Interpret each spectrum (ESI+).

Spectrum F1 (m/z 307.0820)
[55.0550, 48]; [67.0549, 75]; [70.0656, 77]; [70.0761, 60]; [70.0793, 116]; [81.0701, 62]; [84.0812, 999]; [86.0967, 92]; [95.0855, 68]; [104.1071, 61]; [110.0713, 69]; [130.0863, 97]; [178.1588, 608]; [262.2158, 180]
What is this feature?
Small ions: 104.1071 C5H14NO+, 86.0967 C5H12N+, 84.0812 C5H10N+, 81.0701 C6H9+, 70.0656 C4H8N+, 67.0549 C5H7+. Eluted at 207 s.

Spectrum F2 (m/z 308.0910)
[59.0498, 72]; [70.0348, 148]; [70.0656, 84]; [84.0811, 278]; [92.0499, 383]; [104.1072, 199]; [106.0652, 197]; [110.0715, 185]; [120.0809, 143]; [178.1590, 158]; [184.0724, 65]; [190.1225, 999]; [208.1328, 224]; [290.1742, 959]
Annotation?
Tentative composition C17H11N5Na+. A better scan would help confirm this. Eluted at 207 s.

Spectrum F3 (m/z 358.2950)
[70.0657, 759] "C4H8N+"; [81.0703, 316] "C6H9+"; [82.0654, 363] "C5H8N+"; [84.0811, 451] "C5H10N+"; [91.0546, 565] "C7H7+"; [104.1071, 360] "C5H14NO+"; [128.0704, 844] "C6H10NO2+"; [132.0652, 311] "C5H10NO3+"; [149.1069, 170]; [184.0731, 179]; [195.1127, 598]; [298.1643, 798]; [314.0964, 471]; [340.1761, 999]
What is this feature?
Tentative composition C20H40NO4+. A better scan would help confirm this. Eluted at 207 s.

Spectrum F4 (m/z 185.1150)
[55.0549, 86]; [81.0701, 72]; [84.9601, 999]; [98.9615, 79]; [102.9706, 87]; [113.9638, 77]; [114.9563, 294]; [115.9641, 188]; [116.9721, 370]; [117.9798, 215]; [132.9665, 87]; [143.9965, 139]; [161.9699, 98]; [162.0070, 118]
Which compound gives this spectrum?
Reads as inorganic or metal-containing ion. A better scan would help confirm this. Eluted at 207 s.

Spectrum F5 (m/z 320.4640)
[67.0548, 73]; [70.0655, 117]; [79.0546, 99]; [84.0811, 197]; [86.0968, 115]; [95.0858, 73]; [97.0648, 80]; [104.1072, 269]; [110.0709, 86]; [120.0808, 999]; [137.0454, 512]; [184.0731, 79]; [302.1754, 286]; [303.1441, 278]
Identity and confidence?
Small ions: 104.1072 C5H14NO+, 95.0858 C7H11+, 86.0968 C5H12N+, 84.0811 C5H10N+, 79.0546 C6H7+, 70.0655 C4H8N+, 67.0548 C5H7+. Eluted at 207 s.

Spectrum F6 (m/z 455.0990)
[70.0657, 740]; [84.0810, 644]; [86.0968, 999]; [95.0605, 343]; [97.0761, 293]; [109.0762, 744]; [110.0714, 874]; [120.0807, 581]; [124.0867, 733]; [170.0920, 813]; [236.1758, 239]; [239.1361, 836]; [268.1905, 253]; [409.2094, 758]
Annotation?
Small ions: 109.0762 C6H9N2+, 97.0761 C5H9N2+, 95.0605 C5H7N2+, 86.0968 C5H12N+, 84.0810 C5H10N+, 70.0657 C4H8N+. Eluted at 208 s.

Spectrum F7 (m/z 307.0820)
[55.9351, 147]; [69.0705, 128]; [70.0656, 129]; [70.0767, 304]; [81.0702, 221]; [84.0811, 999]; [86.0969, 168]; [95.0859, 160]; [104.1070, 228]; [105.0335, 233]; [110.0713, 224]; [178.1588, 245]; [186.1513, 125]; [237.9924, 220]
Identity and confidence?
Small ions: 104.1070 C5H14NO+, 95.0859 C7H11+, 86.0969 C5H12N+, 84.0811 C5H10N+, 81.0702 C6H9+, 70.0656 C4H8N+, 69.0705 C5H9+. Eluted at 208 s.

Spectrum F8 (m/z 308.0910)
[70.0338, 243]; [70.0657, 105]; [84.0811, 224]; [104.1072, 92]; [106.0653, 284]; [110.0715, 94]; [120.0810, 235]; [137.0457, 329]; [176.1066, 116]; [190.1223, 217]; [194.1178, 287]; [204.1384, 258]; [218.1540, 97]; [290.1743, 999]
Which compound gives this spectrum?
Tentative composition C17H11N5Na+. A better scan would help confirm this. Eluted at 208 s.

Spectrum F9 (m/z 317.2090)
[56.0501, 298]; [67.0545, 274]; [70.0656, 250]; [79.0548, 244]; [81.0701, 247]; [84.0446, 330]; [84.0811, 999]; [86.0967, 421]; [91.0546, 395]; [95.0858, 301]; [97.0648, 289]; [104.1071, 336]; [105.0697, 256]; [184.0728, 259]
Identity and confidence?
Small ions: 104.1071 C5H14NO+, 95.0858 C7H11+, 91.0546 C7H7+, 86.0967 C5H12N+, 84.0811 C5H10N+, 84.0446 C4H6NO+, 81.0701 C6H9+, 79.0548 C6H7+, 70.0656 C4H8N+, 67.0545 C5H7+, 56.0501 C3H6N+. Eluted at 208 s.

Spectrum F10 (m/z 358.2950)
[67.0547, 311] "C5H7+"; [68.0498, 271] "C4H6N+"; [70.0655, 387] "C4H8N+"; [81.0704, 453] "C6H9+"; [84.0811, 314] "C5H10N+"; [86.0602, 253] "C4H8NO+"; [91.0546, 452] "C7H7+"; [95.0496, 261] "C6H7O+"; [104.1070, 351] "C5H14NO+"; [119.0854, 255] "C9H11+"; [128.0706, 700] "C6H10NO2+"; [132.0653, 405] "C5H10NO3+"; [195.1123, 264]; [340.1769, 999]
What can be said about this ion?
Tentative composition C20H40NO4+. A better scan would help confirm this. Eluted at 208 s.

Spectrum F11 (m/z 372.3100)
[70.0656, 246] "C4H8N+"; [84.0448, 739] "C4H6NO+"; [84.0811, 266] "C5H10N+"; [102.0554, 291] "C4H8NO2+"; [104.1073, 240] "C5H14NO+"; [110.0710, 273]; [130.0497, 986] "C5H8NO3+"; [147.0763, 999]; [184.0742, 159]; [206.0766, 262]; [235.1152, 248]; [279.1051, 566]; [286.1643, 161]; [355.1852, 419]
What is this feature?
Tentative composition C21H42NO4+. This spectrum alone may not be enough to confirm it. Eluted at 209 s.

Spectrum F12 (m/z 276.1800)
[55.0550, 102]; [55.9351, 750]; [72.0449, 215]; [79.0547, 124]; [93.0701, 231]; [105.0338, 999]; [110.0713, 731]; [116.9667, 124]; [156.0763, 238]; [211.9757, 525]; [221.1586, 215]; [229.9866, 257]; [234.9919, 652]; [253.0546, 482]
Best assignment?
Ion formula C13H26NO5+; adduct and structure open. A better scan would help confirm this. Some main peaks are unassigned, so the spectrum may be mixed. Eluted at 209 s.

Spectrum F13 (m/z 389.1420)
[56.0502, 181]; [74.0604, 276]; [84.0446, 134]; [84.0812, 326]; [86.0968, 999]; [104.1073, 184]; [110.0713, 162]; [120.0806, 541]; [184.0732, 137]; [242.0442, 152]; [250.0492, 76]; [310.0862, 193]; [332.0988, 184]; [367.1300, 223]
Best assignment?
Small ions: 104.1073 C5H14NO+, 86.0968 C5H12N+, 84.0812 C5H10N+, 84.0446 C4H6NO+, 74.0604 C3H8NO+, 56.0502 C3H6N+. Eluted at 209 s.

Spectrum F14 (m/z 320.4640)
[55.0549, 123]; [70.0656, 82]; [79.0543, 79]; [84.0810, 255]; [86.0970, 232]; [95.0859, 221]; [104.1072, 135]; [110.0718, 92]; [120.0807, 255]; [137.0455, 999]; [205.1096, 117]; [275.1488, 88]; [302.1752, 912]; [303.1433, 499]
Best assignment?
Small ions: 104.1072 C5H14NO+, 95.0859 C7H11+, 86.0970 C5H12N+, 84.0810 C5H10N+, 79.0543 C6H7+, 70.0656 C4H8N+, 55.0549 C4H7+. Eluted at 209 s.

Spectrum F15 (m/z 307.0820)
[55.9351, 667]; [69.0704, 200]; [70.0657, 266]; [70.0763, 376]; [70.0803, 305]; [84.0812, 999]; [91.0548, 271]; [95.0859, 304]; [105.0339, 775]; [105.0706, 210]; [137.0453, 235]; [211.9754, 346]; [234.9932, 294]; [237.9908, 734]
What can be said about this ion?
Small ions: 105.0706 C8H9+, 95.0859 C7H11+, 91.0548 C7H7+, 84.0812 C5H10N+, 70.0657 C4H8N+, 69.0704 C5H9+. Eluted at 210 s.

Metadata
Sample origin: Papio
Mass spectrometer: Q Exactive
Preparation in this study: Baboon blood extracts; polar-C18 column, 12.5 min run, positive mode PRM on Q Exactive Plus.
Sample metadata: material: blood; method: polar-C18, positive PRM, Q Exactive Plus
Project: Massive UTEP BB Pos PRM 04192019
